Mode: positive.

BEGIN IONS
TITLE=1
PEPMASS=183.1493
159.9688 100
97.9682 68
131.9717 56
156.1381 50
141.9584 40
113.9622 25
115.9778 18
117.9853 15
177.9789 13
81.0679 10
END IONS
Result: Losses from the precursor: HCN to 156.1381. The ion is C10H19N2O+. This scan alone may not settle the call. Some main peaks are unassigned, so the spectrum may be mixed. Observed at 2.1 min.

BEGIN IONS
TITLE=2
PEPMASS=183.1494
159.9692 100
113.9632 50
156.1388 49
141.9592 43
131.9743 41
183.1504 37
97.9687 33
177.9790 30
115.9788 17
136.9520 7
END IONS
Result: Losses from the precursor: HCN to 156.1388. Ion C10H19N2O+, likely [M+H]+ of C10H18N2O; structure open. Some main peaks are unassigned, so the spectrum may be mixed. Observed at 2.2 min.

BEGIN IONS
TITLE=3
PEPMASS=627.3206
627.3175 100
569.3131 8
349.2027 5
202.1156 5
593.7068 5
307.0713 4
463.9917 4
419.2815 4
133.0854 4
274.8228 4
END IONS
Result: Formula: undetermined. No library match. Observed at 2.2 min.

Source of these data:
Species: Homo sapiens
Acquired on: maXis
Material: feces (swab extract)
Extract: 90% ethanol
Study: AMG 500 09202016
Repository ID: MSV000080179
